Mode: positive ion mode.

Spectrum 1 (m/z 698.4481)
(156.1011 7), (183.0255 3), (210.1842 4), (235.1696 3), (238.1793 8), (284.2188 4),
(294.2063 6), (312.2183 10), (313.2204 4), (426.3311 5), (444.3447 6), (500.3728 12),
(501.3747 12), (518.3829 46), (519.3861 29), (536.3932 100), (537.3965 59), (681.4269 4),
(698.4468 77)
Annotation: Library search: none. Formula: undetermined. Neutral losses: C6H10O5 to 536.3932, C6H12O6 to 518.3829. Small ions: 156.1011 C8H14NO2+. RT = 8.1 min

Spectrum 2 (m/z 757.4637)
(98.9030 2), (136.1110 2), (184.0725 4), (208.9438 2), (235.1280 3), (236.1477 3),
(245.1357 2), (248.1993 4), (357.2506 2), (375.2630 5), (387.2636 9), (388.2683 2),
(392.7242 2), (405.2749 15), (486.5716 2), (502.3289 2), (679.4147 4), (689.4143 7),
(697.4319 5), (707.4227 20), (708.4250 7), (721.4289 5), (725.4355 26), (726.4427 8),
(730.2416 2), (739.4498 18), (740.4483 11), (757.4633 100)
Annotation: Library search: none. Ranked ion formulas (unconfirmed): C42H65N2O10+ (score 0.60, explains 68%). Top candidate: [M+H]+ of C42H64N2O10. If C42H65N2O10+: fragments: 739.4498 C42H63N2O9+, 725.4355 C41H61N2O9+, 707.4227 C41H59N2O8+, 689.4143 C41H57N2O7+, 679.4147 C36H59N2O10+, 502.3289 C33H44NO3+, 405.2749 C23H37N2O4+, 387.2636 C23H35N2O3+, 375.2630 C22H35N2O3+, 248.1993 C16H26NO+, 236.1477 C10H22NO5+, 235.1280 C9H19N2O5+, 136.1110 C9H14N+. Neutral losses: H2O to 739.4498, CH4O to 725.4355, C6H6 to 679.4147. RT = 7.5 min

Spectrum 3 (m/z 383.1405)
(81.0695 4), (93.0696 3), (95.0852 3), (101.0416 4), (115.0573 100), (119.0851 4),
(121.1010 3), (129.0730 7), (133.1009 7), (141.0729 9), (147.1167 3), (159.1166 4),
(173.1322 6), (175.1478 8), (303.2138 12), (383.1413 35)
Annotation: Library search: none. Formula: undetermined. Small ions: 173.1322 C13H17+, 133.1009 C10H13+. RT = 7.3 min

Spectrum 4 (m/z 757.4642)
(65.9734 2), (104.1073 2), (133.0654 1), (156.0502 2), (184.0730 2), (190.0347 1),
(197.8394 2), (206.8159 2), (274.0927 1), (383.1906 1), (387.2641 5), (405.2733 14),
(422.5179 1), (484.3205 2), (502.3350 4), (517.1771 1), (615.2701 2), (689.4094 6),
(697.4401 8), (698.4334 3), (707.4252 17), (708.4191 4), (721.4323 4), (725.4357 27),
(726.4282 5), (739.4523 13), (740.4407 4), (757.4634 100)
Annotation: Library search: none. Ranked ion formulas (unconfirmed): C42H65N2O10+ (score 0.47, explains 65%). Neutral losses: H2O to 739.4523, CH4O to 725.4357, C2H4O2 to 697.4401. RT = 7.7 min

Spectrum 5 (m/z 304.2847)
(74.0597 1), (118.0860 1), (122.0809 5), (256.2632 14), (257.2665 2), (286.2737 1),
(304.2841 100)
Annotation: Tentatively N,N-bis(2-hydroxyethyl)tridecan-1-amine oxide, CCCCCCCCCCCCC[N+]([O-])(CCO)CCO or a related isomer (C17H37NO3, [M+H]+). Class: Organonitrogen compounds. RT = 8.0 min.
Peak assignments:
304.2841 precursor
286.2737 C17H36NO2+ (H2O lost)
256.2632 C16H34NO+ (CH4O2 lost)
122.0809 C4H12NO3+
118.0860 C5H12NO2+
74.0597 C3H8NO+
Candidates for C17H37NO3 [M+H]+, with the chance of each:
N,N-bis(2-hydroxyethyl)tridecan-1-amine oxide, CCCCCCCCCCCCC[N+]([O-])(CCO)CCO: 0.69
something else: 0.31

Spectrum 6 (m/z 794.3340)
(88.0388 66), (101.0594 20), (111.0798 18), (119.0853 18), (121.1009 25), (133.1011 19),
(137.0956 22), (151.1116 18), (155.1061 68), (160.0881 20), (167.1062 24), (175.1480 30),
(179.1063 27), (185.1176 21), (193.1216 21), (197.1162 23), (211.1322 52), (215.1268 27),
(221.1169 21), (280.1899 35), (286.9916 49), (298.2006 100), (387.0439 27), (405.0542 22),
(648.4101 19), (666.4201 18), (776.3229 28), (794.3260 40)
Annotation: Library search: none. Formula: undetermined. Small ions: 167.1062 C10H15O2+, 155.1061 C9H15O2+, 151.1116 C10H15O+, 137.0956 C9H13O+, 133.1011 C10H13+, 121.1009 C9H13+, 119.0853 C9H11+, 111.0798 C7H11O+, 101.0594 C5H9O2+, 88.0388 C3H6NO2+. RT = 8.0 min

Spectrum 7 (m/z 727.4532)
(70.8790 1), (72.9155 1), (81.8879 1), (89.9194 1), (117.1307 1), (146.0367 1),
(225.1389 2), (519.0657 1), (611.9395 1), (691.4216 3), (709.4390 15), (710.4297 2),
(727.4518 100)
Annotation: C41H63N2O9+; most likely C41H62N2O9 as [M+H]+. No structure assigned. A better scan would help confirm this. RT = 7.5 min.
Peak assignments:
727.4518 precursor
709.4390 C41H61N2O8+ (H2O lost)
225.1389 C15H17N2+

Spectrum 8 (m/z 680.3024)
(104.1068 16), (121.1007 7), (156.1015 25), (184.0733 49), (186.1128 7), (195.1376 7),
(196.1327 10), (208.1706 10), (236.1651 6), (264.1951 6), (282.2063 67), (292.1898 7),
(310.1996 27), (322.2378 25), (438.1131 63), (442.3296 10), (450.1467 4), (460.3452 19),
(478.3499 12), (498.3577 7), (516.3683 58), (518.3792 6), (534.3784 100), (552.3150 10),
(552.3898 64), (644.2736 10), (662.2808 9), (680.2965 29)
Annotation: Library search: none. Formula: undetermined. Small ions: 156.1015 C8H14NO2+, 121.1007 C9H13+, 104.1068 C5H14NO+. RT = 8.1 min

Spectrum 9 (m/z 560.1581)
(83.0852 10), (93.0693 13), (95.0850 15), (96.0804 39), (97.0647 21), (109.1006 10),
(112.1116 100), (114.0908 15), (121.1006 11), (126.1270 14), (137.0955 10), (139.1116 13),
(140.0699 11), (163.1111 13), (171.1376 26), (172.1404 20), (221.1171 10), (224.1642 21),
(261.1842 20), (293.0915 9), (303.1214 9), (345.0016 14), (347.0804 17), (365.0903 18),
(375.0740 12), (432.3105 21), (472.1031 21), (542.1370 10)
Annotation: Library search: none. Formula: undetermined. Small ions: 171.1376 C10H19O2+, 163.1111 C11H15O+, 140.0699 C7H10NO2+, 139.1116 C9H15O+, 137.0955 C9H13O+, 126.1270 C8H16N+, 121.1006 C9H13+, 114.0908 C6H12NO+, 112.1116 C7H14N+, 109.1006 C8H13+, 97.0647 C6H9O+, 96.0804 C6H10N+, 95.0850 C7H11+, 93.0693 C7H9+, 83.0852 C6H11+. RT = 8.3 min

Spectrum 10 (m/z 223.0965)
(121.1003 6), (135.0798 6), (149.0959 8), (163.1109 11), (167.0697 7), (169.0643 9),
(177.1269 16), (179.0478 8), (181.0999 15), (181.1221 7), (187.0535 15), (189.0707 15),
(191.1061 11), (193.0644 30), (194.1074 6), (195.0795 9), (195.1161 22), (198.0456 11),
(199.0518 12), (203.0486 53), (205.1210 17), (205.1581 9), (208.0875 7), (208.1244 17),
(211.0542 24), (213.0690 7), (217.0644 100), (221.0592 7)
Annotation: The ion is C12H15O4+. A better scan would help confirm this. RT = 7.8 min

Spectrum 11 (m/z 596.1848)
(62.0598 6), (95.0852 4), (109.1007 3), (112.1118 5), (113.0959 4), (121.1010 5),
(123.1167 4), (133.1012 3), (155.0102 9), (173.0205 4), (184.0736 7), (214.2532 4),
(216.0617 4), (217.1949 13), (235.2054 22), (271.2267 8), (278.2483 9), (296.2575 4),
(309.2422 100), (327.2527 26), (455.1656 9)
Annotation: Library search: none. Formula: undetermined. Small ions: 121.1010 C9H13+, 112.1118 C7H14N+, 62.0598 C2H8NO+. RT = 8.0 min

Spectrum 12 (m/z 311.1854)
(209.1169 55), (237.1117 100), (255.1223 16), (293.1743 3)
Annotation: C17H27O5+; most likely C17H26O5 as [M+H]+. No structure assigned. RT = 8.1 min.
Peak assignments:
255.1223 C13H19O5+ (C4H8 lost)
237.1117 C13H17O4+ (C4H10O lost)
209.1169 C12H17O3+

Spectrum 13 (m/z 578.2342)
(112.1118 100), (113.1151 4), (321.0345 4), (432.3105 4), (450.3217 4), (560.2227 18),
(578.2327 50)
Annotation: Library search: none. Formula: undetermined. Neutral losses: H2O to 560.2227. Small ions: 112.1118 C7H14N+. RT = 8.4 min

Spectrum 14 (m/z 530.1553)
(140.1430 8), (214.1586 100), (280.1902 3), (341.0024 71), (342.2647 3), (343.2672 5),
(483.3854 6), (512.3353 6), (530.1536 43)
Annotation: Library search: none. Ranked ion formulas (unconfirmed): C19H34NO12P2+ (score 0.31, explains 56%); C24H30NNaO9P+ (score 0.09, explains 56%). Small ions: 140.1430 C9H18N+. RT = 7.4 min

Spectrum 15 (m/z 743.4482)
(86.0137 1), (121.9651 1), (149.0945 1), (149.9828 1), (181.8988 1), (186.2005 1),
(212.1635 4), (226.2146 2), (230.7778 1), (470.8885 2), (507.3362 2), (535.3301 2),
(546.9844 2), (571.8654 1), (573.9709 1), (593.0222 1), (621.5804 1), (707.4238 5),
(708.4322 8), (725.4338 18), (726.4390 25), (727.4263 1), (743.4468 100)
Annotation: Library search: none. Formula: undetermined. Neutral losses: H2O to 725.4338, 2 H2O to 707.4238. RT = 7.3 min

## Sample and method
Source given for the study: environmental samples
Mass spectrometer: LTQ Orbitrap Elite
Material: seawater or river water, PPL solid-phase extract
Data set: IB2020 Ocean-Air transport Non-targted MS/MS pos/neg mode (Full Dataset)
